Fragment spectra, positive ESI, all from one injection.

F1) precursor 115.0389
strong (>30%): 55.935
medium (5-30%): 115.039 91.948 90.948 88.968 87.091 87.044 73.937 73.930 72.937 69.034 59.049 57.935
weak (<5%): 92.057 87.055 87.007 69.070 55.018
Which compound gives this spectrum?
Ion formula C5H7O3+; adduct and structure open. A better scan would help confirm this. Much of the strong signal is not assigned to this ion. Retention 306 s.

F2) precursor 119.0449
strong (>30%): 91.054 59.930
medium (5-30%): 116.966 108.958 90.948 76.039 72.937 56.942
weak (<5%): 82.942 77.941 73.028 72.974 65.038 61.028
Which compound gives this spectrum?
Likely formula C3H6N2O3 ([M+H]+, ion C3H7N2O3+). Much of the strong signal is not assigned to this ion. Retention 296 s.

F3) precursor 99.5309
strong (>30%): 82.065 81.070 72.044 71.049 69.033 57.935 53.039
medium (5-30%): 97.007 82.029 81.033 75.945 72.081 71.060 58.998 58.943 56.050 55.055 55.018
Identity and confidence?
Formula: undetermined. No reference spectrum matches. Retention 293 s.

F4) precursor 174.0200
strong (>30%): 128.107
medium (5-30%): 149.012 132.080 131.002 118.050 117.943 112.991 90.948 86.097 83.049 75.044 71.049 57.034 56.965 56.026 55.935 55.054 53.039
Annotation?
Low-mass fragments fit 83.049 C5H7O+, 75.044 C3H7O2+. Formula: undetermined. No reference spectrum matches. Retention 313 s.

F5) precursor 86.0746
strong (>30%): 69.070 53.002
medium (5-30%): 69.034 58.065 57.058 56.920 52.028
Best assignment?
Low-mass fragments fit 69.070 C5H9+. Formula: undetermined. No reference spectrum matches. Retention 298 s.

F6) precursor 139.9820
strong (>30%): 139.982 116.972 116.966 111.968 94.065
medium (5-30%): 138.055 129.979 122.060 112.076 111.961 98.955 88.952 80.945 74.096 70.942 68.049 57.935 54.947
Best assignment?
Likely inorganic or metal-containing ion. Confidence 0.80. Retention 313 s.

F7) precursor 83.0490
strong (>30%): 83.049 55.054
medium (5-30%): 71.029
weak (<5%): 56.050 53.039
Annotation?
Likely formula C5H6O ([M+H]+, ion C5H7O+). Confidence 0.87. Retention 311 s.
Peaks: 53.039 C4H5+; 55.054 C4H7+; 83.049 C5H7O+ (precursor)

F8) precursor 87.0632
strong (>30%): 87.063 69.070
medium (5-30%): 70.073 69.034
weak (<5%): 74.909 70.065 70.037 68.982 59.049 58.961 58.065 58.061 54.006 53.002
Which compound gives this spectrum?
Ion formula C4H8NO+; adduct and structure open. What was isolated is the M+1 isotope of that ion. Retention 308 s.

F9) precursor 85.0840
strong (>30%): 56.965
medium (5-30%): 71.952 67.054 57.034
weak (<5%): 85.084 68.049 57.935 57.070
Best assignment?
Ion formula C5H10N+; adduct and structure open. What was isolated is the M+1 isotope of that ion. Retention 309 s.

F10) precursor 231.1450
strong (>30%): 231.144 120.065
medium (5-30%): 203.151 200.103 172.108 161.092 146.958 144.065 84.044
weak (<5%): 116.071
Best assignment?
Likely formula C9H18N4O3 ([M+H]+, ion C9H19N4O3+). Likely class: Carboxylic acids and derivatives. Confidence 0.88. Retention 306 s.
Peaks: 84.044 C4H6NO+; 116.071 C5H10NO2+; 120.065 C4H10NO3+; 144.065 C6H10NO3+; 161.092 C6H13N2O3+; 172.108 C7H14N3O2+; 200.103 C8H14N3O3+; 203.151 C8H19N4O2+; 231.144 C9H19N4O3+ (precursor)
Chance of each structure for C9H18N4O3 [M+H]+: CN=C(NC)NCCCC(NC=O)C(=O)O (in silico), p=0.16; other, p=0.84

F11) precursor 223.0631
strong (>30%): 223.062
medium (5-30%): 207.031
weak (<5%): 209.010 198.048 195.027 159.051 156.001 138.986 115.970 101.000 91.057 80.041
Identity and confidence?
Likely siloxane background ion. Confidence 0.95. Retention 320 s.

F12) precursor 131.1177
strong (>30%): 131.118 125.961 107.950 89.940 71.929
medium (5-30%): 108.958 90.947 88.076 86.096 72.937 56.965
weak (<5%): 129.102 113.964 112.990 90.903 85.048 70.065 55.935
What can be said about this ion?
Ion formula C6H15N2O+; adduct and structure open. Much of the strong signal is not assigned to this ion. Retention 318 s.

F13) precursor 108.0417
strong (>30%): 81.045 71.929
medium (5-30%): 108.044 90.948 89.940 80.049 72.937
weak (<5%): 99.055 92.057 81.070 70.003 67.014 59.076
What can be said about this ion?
Ion formula C4H7NNaO+; adduct and structure open. This ion alone may not settle the call. Much of the strong signal is not assigned to this ion. Retention 301 s.

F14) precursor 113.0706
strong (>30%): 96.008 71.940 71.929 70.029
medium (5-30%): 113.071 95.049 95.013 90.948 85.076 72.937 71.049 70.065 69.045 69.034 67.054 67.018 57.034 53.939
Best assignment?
Ion formula C5H9N2O+; adduct and structure open. Retention 294 s.

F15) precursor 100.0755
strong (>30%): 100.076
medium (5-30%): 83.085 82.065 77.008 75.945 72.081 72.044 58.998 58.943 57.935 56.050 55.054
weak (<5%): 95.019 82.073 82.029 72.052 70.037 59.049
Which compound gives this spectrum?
Ion formula C5H10NO+; adduct and structure open. Retention 307 s.

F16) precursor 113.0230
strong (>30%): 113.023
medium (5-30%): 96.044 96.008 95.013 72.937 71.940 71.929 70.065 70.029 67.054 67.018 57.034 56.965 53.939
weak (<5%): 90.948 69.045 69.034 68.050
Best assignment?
Precursor loses H2O to 95.013, CO2 to 69.034, CH2O2 to 67.018. Low-mass fragments fit 95.013 C5H3O2+, 69.034 C4H5O+, 67.018 C4H3O+, 57.034 C3H5O+. Formula: undetermined. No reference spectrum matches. Retention 315 s.

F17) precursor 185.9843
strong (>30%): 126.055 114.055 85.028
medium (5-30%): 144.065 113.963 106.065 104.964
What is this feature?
Formula: undetermined. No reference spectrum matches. Retention 294 s.

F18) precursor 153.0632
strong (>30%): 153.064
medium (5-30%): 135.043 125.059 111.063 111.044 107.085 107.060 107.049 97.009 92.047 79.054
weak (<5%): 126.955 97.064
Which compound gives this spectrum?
Formula: undetermined. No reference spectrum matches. Retention 310 s.

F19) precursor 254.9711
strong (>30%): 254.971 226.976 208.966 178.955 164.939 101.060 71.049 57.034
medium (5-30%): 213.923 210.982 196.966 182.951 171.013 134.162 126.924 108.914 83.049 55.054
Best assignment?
Likely iron adduct ion: FeC6H12O5Cl+. Confidence 0.82. Retention 319 s.

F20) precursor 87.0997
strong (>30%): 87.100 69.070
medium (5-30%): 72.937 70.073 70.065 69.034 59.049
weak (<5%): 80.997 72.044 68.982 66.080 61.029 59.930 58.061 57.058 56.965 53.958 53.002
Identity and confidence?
Ion formula C5H12N+; adduct and structure open. What was isolated is the M+1 isotope of that ion. Confidence 0.95. Retention 295 s.

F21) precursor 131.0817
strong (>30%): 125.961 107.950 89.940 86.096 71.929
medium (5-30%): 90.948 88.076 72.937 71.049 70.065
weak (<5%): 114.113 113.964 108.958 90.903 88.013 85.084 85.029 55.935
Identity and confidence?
Ion formula probably C5H11N2O2+. This ion alone may not settle the call. Much of the strong signal is not assigned to this ion. Retention 301 s.

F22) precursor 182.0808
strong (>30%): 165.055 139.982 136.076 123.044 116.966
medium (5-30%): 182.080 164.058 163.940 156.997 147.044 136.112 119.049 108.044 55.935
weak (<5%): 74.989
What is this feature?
Precursor loses NH3 to 165.055, H2O + NH3 to 147.044, CH2O2 to 136.076. Low-mass fragments fit 136.076 C8H10NO+, 123.044 C7H7O2+, 108.044 C6H6NO+. Formula: undetermined. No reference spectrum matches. Retention 308 s.

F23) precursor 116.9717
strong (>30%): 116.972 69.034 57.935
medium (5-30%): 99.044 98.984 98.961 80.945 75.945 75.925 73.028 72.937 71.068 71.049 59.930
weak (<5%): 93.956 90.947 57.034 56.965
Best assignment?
Likely inorganic or metal-containing ion. Confidence 0.80. Retention 293 s.

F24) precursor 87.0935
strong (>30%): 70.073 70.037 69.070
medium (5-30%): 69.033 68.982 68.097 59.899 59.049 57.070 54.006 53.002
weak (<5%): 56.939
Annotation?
Low-mass fragments fit 57.070 C4H9+. Formula: undetermined. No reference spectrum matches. Retention 304 s.

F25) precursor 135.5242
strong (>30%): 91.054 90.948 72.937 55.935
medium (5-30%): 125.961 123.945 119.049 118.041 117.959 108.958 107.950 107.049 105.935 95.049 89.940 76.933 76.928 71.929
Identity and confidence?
Likely inorganic or metal-containing ion. Confidence 0.80. Retention 319 s.

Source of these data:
Sample origin: Homo sapiens
Preparation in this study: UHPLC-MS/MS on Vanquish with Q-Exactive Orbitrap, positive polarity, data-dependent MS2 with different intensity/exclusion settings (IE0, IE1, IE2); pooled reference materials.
Run details: method: LC-MS/MS positive, data-dependent MS2 setting IE2; material: serum (reference material SRM 909c)
Data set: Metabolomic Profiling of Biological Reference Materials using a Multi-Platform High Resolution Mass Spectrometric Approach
